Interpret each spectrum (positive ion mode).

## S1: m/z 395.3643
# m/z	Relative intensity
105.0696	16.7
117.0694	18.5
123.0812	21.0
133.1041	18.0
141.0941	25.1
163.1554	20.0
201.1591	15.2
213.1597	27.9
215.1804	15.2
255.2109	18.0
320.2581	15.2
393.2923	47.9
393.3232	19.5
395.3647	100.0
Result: Low-mass fragments fit 163.1554 C6H19N4O+, 123.0812 C8H11O+, 117.0694 C9H9+, 105.0696 C8H9+. No confident formula. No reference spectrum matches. tR 7.9 min.

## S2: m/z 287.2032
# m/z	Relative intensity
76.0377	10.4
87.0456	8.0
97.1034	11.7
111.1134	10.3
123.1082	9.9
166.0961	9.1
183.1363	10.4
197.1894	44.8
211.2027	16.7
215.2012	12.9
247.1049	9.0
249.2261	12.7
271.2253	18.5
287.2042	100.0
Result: Low-mass fragments fit 76.0377 C2H6NO2+. No confident formula. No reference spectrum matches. tR 6.2 min.

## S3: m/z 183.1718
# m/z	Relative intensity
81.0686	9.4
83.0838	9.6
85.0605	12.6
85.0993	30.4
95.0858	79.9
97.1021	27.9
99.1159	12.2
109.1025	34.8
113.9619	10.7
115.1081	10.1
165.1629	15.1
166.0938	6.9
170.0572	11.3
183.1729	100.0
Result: Neutral losses: C5H8 to 115.1081. Low-mass fragments fit 165.1629 C12H21+, 99.1159 C7H15+, 83.0838 C6H11+. No confident formula. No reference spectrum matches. tR 6.3 min.

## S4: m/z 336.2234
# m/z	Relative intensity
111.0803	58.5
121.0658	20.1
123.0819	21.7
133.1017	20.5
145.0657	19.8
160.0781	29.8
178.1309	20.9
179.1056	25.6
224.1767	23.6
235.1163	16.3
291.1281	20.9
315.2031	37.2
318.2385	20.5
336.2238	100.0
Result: Low-mass fragments fit 133.1017 C10H13+. No confident formula. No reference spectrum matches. tR 5.3 min.

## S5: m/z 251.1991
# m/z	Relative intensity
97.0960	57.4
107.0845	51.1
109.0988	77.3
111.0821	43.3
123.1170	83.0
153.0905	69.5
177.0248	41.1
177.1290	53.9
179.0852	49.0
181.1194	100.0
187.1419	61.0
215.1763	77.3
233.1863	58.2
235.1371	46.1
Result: Neutral losses: 2 H2O to 215.1763. Low-mass fragments fit 123.1170 C9H15+. No confident formula. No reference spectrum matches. tR 6.4 min.

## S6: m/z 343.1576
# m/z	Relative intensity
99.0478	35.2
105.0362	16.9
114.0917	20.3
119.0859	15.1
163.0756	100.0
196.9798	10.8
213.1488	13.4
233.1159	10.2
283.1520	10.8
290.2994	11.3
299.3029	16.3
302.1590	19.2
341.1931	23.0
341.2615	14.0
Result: Low-mass fragments fit 119.0859 C9H11+, 114.0917 C6H12NO+. No confident formula. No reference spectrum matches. tR 9.0 min.

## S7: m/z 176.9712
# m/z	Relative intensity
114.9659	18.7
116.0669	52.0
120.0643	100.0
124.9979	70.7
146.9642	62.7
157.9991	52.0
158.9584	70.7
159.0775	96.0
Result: Best ion formula, uncertain: CH7O6P2+. tR 0.8 min.

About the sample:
Organism or sample type: Homo sapiens
Instrument: maXis
Preparation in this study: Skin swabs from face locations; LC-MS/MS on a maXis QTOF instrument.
Material: facial skin swab
Time: day 1, 4 hours after first use
Treatment: Colgate facial cleanser
Dataset: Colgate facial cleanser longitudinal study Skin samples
